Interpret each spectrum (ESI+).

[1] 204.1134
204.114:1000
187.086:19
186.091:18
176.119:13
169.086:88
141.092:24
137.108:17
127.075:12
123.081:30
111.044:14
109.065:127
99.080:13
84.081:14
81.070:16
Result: Ion formula probably C11H14N3O+. This scan alone may not settle the call. Confidence 0.89. Retention time: 2.5 min.

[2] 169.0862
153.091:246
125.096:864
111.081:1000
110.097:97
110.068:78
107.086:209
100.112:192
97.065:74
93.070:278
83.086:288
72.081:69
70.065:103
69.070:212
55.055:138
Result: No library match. Formula: undetermined. Precursor loses CO2 to 125.096, C3H2O3 to 83.086. Fragments with one fitting formula: 125.096 C8H13O+, 111.081 C7H11O+, 83.086 C6H11+. Retention time: 2.6 min.

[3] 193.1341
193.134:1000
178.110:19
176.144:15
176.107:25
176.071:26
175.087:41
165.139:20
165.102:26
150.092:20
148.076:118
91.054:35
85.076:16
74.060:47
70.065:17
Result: Ion formula probably C11H17N2O+. Confidence 0.67. Retention time: 2.5 min.

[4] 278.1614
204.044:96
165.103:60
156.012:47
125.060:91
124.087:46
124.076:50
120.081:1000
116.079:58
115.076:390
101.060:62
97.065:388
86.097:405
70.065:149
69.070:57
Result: Ion formula probably C12H24NO6+. This scan alone may not settle the call. Confidence 0.81. Retention time: 2.6 min.

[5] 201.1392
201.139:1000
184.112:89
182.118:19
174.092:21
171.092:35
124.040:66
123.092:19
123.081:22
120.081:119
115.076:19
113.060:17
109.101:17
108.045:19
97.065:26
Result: Ion formula probably C13H17N2+. This scan alone may not settle the call. Confidence 0.87. Retention time: 2.6 min.

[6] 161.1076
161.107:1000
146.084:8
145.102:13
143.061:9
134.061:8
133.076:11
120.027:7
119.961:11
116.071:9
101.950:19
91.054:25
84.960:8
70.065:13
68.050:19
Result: Ion formula C10H13N2+; adduct and structure open. Retention time: 2.5 min.

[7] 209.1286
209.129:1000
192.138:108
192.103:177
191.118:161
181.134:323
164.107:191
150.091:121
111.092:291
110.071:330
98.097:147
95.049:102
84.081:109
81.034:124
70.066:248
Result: Ion formula C11H17N2O2+; adduct and structure open. Confidence 0.93. Retention time: 2.6 min.

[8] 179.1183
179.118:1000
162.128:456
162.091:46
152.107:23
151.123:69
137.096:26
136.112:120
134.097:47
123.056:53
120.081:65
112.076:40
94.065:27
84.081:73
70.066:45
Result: Ion formula C10H15N2O+; adduct and structure open. May be an in-source fragment. Retention time: 2.5 min.

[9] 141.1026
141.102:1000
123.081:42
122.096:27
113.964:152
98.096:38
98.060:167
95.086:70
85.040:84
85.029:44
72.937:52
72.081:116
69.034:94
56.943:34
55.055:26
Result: C7H13N2O+; most likely C7H12N2O as [M+H]+. No structure assigned. Confidence 0.78. Retention time: 2.6 min.

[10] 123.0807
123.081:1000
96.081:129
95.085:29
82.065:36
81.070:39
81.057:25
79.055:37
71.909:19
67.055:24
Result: C8H11O+; most likely C8H10O as [M+H]+. No structure assigned. Retention time: 2.6 min.

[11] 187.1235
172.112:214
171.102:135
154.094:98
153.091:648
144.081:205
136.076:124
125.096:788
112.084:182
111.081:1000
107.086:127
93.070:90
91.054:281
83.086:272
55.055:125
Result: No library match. Formula: undetermined. Fragments with one fitting formula: 172.112 C12H14N+, 91.054 C7H7+, 83.086 C6H11+. Often a marker: 91.054 (benzyl or tropylium); isomers are possible. Retention time: 2.6 min.

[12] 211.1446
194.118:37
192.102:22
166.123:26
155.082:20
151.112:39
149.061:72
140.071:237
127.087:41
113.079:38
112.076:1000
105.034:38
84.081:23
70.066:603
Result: C11H19N2O2+; most likely C11H18N2O2 as [M+H]+. No structure assigned. Confidence 0.89. Retention time: 2.6 min.

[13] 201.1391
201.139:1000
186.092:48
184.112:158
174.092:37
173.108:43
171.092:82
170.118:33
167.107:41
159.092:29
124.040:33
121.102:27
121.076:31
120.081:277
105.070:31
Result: Ion formula probably C13H17N2+. This scan alone may not settle the call. Confidence 0.69. Retention time: 2.6 min.

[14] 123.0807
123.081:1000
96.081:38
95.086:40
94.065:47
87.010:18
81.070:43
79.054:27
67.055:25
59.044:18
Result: C8H11O+; most likely C8H10O as [M+H]+. No structure assigned. Confidence 0.95. Retention time: 2.5 min.

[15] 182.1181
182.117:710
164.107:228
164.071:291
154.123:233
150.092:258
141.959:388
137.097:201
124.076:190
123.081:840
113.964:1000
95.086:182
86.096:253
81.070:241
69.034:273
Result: C10H16NO2+; most likely C10H15NO2 as [M+H]+. No structure assigned. Confidence 0.86. Retention time: 2.6 min.

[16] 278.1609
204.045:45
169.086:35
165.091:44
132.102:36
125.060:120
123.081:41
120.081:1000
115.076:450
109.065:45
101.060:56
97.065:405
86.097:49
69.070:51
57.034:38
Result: Ion formula probably C12H24NO6+. This scan alone may not settle the call. Confidence 0.78. Retention time: 2.5 min.

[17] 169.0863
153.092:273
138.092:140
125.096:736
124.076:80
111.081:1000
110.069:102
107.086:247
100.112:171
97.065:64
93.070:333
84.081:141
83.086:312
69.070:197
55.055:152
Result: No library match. Formula: undetermined. Precursor loses CO2 to 125.096, C3H2O3 to 83.086. Fragments with one fitting formula: 125.096 C8H13O+, 111.081 C7H11O+, 93.070 C7H9+. Retention time: 2.5 min.

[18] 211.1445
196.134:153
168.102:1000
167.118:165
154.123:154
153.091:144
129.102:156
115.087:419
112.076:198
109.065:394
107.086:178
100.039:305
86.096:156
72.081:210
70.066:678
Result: Ion formula probably C11H19N2O2+. Confidence 0.76. Retention time: 2.5 min.

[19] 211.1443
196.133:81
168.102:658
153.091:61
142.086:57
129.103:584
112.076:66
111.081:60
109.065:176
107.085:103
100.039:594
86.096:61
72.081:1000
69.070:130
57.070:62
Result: C11H19N2O2+; most likely C11H18N2O2 as [M+H]+. No structure assigned. Confidence 0.77. Retention time: 2.6 min.

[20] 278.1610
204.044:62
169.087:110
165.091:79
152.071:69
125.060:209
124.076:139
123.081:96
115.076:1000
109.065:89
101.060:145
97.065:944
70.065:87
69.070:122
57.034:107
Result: C12H24NO6+; most likely C12H20O6 as [M+NH4]+. No structure assigned. Confidence 0.90. Retention time: 2.6 min.

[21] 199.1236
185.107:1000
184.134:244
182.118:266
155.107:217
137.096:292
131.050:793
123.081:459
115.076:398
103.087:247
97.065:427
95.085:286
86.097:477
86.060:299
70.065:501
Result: Ion formula probably C13H15N2+. Another ion of the same compound would help confirm this. Some main peaks are unassigned, so the spectrum may be mixed. Retention time: 2.5 min.

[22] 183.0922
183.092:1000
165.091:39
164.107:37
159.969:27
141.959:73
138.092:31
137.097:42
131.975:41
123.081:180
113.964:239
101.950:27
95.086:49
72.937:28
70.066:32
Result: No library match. Formula: undetermined. Fragments with one fitting formula: 95.086 C7H11+. Retention time: 2.5 min.

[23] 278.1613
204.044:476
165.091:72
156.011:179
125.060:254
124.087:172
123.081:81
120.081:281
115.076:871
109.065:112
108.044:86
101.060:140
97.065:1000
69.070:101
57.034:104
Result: Ion formula probably C12H24NO6+. Confidence 0.76. Retention time: 2.5 min.

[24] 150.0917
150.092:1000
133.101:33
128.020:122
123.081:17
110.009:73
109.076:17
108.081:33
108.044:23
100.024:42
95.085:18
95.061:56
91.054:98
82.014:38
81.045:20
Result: Ion formula probably C9H12NO+. Retention time: 2.4 min.

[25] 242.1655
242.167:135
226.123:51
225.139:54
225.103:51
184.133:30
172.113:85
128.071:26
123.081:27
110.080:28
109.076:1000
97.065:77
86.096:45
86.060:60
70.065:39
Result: Ion formula probably C15H20N3+. Another ion of the same compound would help confirm this. Confidence 0.73. Retention time: 2.6 min.

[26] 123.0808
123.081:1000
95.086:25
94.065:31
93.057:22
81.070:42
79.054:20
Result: C8H11O+; most likely C8H10O as [M+H]+. No structure assigned. Confidence 0.74. Retention time: 2.5 min.
Candidates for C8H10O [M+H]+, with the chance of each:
9% spiro[3.4]oct-7-en-3-one, O=C1CCC12C=CCC2
9% oct-2-en-6-ynal, CC#CCCC=CC=O
4% bicyclo[4.2.0]oct-2-en-7-one, O=C1CC2C=CCCC12
78% something else

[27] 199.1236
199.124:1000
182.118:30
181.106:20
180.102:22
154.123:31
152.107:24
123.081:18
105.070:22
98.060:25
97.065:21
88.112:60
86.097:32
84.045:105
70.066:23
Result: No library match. Formula: undetermined. Fragments with one fitting formula: 105.070 C8H9+. Retention time: 2.5 min.

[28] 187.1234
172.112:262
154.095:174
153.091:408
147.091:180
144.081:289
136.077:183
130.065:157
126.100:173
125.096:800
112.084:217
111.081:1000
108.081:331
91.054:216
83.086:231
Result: Ion formula probably C12H15N2+. The call may need more than this one scan. Some main peaks are unassigned, so the spectrum may be mixed. Retention time: 2.6 min.

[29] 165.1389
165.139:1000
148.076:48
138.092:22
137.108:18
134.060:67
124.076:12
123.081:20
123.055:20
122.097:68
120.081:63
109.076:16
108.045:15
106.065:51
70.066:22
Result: Ion formula probably C10H17N2+. Confidence 0.82. Retention time: 2.4 min.
Candidates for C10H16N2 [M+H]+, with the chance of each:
11% C1=C(C2=NCCCC2)CCCN1
89% something else

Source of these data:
Sample origin: Homo sapiens
Instrument: Q Exactive
Study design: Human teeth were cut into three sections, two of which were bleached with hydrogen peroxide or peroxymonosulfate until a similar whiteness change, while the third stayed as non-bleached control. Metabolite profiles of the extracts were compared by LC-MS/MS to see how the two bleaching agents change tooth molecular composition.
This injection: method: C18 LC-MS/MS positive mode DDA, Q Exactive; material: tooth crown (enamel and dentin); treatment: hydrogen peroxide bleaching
Title: phase 3 300 human teeth samples
MassIVE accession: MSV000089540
